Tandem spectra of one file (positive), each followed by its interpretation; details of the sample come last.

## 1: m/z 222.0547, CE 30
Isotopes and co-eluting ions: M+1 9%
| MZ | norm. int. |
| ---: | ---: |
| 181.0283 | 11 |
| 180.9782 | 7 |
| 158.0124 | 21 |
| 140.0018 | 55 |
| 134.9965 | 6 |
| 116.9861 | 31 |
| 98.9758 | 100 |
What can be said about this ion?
Reads as calcium adduct ion (CaC8H12N3O2+). Eluted at 453 s.

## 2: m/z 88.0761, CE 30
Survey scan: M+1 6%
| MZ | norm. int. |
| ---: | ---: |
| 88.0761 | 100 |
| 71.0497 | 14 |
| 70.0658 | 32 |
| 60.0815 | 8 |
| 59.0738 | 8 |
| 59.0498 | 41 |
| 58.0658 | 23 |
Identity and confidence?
Ion C4H10NO+, likely [M+H]+ of C4H9NO; structure open. Eluted at 454 s.
Peak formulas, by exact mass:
88.0761 = C4H10NO+ (precursor)
71.0497 = C4H7O+
70.0658 = C4H8N+
60.0815 = C3H10N+
59.0498 = C3H7O+
58.0658 = C3H8N+
Possible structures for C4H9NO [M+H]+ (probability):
18% Morpholine, C1COCCN1
13% Isobutyramide, CC(C)C(N)=O
7% 3,3-dimethylaziridin-2-ol, CC1(C)NC1O
7% 3-aminobut-3-en-2-ol, C=C(N)C(C)O
5% 2,3,3-trimethyloxaziridine, CN1OC1(C)C
50% other

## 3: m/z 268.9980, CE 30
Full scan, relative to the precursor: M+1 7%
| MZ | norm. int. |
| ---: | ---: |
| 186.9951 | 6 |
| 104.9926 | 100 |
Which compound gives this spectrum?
Reads as salt cluster ion (C6H9O6Na4+). A better scan would help confirm this. Eluted at 454 s.

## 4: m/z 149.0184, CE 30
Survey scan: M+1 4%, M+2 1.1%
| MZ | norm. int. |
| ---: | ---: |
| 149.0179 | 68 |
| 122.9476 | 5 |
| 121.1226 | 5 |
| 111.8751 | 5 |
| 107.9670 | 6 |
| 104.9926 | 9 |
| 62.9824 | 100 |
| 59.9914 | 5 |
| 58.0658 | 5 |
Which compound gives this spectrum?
Likely inorganic or metal-containing ion. Eluted at 454 s.

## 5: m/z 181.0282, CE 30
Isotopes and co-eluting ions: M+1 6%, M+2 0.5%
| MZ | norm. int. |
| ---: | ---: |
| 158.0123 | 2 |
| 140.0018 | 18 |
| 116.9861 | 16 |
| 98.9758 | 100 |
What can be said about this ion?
Reads as calcium adduct ion (CaC6H9N2O2+). Eluted at 455 s.

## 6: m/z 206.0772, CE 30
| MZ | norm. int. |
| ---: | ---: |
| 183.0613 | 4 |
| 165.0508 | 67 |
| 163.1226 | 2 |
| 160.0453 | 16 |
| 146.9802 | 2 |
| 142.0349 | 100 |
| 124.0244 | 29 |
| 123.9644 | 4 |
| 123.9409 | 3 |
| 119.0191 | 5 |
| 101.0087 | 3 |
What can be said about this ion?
Reads as magnesium adduct ion (MgC8H12N3O2+). Eluted at 455 s.

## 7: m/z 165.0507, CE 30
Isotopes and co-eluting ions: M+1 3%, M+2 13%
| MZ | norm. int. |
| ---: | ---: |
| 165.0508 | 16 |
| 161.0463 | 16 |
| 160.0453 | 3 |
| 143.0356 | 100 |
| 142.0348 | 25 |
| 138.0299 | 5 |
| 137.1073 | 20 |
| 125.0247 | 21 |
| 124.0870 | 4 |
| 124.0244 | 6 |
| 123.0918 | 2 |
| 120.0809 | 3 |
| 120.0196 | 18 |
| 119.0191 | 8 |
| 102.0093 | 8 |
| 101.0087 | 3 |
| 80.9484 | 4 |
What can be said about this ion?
Reads as magnesium adduct ion (MgC6H9N2O2+). A better scan would help confirm this. Eluted at 455 s.

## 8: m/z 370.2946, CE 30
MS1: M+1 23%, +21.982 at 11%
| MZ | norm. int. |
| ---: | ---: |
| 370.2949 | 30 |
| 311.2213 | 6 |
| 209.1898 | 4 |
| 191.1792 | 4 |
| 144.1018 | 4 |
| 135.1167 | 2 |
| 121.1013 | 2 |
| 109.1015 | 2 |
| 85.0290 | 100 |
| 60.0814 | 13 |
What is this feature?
Ion C21H40NO4+, likely [M]+ of C21H40NO4; structure open. Likely class: Fatty Acyls. Eluted at 455 s.
Peak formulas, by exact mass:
370.2949 = C21H40NO4+ (precursor)
311.2213 = C18H31O4+
191.1792 = C14H23+
85.0290 = C4H5O2+
60.0814 = C3H10N+

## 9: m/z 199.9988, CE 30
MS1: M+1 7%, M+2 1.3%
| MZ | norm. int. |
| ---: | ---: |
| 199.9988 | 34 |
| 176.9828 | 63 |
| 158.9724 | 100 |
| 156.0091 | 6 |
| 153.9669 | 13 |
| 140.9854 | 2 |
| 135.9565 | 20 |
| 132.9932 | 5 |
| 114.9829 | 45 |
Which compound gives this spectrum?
Likely inorganic or metal-containing ion. Eluted at 456 s.

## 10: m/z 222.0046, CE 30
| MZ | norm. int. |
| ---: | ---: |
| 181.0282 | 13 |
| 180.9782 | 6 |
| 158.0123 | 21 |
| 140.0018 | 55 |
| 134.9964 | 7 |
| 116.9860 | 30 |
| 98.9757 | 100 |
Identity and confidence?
Reads as calcium adduct ion (CaC5H10O7+). The spectrum may be mixed. Eluted at 456 s.

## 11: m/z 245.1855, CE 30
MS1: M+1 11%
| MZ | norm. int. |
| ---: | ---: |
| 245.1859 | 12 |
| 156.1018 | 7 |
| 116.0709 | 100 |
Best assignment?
Best ion formula, uncertain: C12H25N2O3+. Eluted at 457 s.
Peak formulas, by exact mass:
245.1859 = C12H25N2O3+ (precursor)
156.1018 = C8H14NO2+
116.0709 = C5H10NO2+

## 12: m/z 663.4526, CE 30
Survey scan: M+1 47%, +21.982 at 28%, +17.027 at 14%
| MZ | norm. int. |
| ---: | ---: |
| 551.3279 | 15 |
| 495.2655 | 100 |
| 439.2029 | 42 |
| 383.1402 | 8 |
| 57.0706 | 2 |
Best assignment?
[M+H]+ of C42H63O4P; best candidate, uncertain: Tris(2,4-di-tert-butylphenyl)phosphate, CC(C)(C)c1ccc(OP(=O)(Oc2ccc(C(C)(C)C)cc2C(C)(C)C)Oc2ccc(C(C)(C)C)cc2C(C)(C)C)c(C(C)(C)C)c1. Likely class: Organic phosphoric acids and derivatives. Eluted at 457 s.
Peak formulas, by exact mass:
551.3279 = C34H48O4P+
495.2655 = C30H40O4P+
439.2029 = C26H32O4P+
383.1402 = C22H24O4P+
Possible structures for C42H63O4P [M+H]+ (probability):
51% Tris(2,4-di-tert-butylphenyl)phosphate, CC(C)(C)c1ccc(OP(=O)(Oc2ccc(C(C)(C)C)cc2C(C)(C)C)Oc2ccc(C(C)(C)C)cc2C(C)(C)C)c(C(C)(C)C)c1
4% tris(3,5-ditert-butylphenyl) phosphate, CC(C)(C)c1cc(OP(=O)(Oc2cc(C(C)(C)C)cc(C(C)(C)C)c2)Oc2cc(C(C)(C)C)cc(C(C)(C)C)c2)cc(C(C)(C)C)c1
45% other

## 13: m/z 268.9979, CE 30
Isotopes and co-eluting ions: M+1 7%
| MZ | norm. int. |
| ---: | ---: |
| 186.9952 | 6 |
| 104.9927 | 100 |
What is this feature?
Reads as salt cluster ion (C6H9O6Na4+). A better scan would help confirm this. Eluted at 458 s.

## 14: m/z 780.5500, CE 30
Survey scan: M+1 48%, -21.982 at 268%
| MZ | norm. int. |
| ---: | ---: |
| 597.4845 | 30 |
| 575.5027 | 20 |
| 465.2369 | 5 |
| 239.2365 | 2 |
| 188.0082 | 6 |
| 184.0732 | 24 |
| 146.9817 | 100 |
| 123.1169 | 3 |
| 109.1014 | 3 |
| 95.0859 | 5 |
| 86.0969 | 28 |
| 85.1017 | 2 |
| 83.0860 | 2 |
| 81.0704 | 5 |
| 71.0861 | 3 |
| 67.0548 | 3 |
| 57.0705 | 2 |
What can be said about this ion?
Ion C42H80NNaO8P+, likely [M+Na]+ of C42H80NO8P; structure open. Likely class: Glycerophospholipids. Eluted at 458 s.
Peak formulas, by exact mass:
465.2369 = C23H39NaO6P+
188.0082 = C4H8NNaO4P+
146.9817 = C2H5NaO4P+
95.0859 = C7H11+
86.0969 = C5H12N+
81.0704 = C6H9+

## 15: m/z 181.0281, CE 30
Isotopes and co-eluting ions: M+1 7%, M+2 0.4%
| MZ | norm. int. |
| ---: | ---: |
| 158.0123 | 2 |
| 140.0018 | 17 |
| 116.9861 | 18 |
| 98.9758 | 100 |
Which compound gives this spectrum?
Reads as calcium adduct ion (CaC6H9N2O2+). Eluted at 458 s.

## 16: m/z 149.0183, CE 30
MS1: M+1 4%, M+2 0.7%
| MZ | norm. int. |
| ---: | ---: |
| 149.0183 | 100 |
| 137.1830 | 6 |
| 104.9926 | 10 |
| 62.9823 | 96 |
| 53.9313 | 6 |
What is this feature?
Likely inorganic or metal-containing ion. A better scan would help confirm this. Eluted at 458 s.

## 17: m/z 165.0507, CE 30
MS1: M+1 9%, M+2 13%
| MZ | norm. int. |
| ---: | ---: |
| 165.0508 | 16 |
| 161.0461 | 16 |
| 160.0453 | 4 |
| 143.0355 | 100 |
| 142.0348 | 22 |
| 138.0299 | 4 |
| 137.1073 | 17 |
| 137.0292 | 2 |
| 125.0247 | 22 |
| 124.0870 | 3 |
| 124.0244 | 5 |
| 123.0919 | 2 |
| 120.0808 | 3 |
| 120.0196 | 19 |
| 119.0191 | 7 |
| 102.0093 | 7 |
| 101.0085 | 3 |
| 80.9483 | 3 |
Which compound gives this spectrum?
Reads as magnesium adduct ion (MgC6H9N2O2+). A better scan would help confirm this. Eluted at 459 s.

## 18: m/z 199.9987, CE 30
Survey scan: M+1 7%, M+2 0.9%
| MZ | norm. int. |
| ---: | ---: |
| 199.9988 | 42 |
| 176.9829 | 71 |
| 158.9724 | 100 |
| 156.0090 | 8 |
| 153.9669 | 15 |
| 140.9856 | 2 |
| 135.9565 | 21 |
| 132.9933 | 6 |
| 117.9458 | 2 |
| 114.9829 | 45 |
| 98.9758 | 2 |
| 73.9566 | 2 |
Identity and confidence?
Likely inorganic or metal-containing ion. Eluted at 459 s.

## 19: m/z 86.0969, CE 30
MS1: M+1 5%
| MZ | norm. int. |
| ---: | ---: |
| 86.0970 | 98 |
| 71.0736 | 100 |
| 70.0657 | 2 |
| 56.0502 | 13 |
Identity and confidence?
Best ion formula, uncertain: C5H12N+. Eluted at 460 s.
Peak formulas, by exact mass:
86.0970 = C5H12N+ (precursor)
56.0502 = C3H6N+
Possible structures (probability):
17% n,n,n-trimethylethenaminium, C=C[N+](C)(C)C as [M]+
7% diethyl(methanidylidene)azanium, [CH-]=[N+](CC)CC as [M+H]+
3% N-ethenyl-N-methylethanamine, C=CN(C)CC as [M+H]+
73% other

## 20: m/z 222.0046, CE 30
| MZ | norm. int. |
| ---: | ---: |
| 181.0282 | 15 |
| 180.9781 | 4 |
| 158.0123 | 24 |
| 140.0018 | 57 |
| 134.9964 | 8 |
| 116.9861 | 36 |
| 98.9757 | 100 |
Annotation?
Reads as calcium adduct ion (CaC6H9NO4Na+). The spectrum may be mixed. Eluted at 460 s.

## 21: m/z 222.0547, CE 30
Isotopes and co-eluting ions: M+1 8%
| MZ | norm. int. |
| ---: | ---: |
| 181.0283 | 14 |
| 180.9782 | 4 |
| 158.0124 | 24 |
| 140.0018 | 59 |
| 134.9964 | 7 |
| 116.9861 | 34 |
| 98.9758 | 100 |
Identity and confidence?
Reads as calcium adduct ion (CaC8H12N3O2+). Eluted at 461 s.

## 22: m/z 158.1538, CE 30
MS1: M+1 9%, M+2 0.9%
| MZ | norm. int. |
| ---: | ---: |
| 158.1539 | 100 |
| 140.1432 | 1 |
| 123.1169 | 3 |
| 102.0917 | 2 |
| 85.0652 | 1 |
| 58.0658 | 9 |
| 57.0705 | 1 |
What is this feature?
Likely 2,2,6,6-Tetramethyl-4-piperidinol, CC1(C)CC(O)CC(C)(C)N1 (C9H19NO, [M+H]+). Eluted at 461 s.
Peak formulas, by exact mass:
158.1539 = C9H20NO+ (precursor)
140.1432 = C9H18N+
123.1169 = C9H15+
102.0917 = C5H12NO+
85.0652 = C5H9O+
58.0658 = C3H8N+
57.0705 = C4H9+
Possible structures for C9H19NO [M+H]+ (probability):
77% 2,2,6,6-Tetramethyl-4-piperidinol, CC1(C)CC(O)CC(C)(C)N1
23% other

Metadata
Source: Mus musculus
MS platform: Thermo Q Exactive HF-X Orbitrap
This injection: extract: acetonitrile/methanol/water 4/4/2; method: HILIC positive mode; genotype: hepatic Pptc7 knockout; material: Liver; treatment: fasting 18 h
Title: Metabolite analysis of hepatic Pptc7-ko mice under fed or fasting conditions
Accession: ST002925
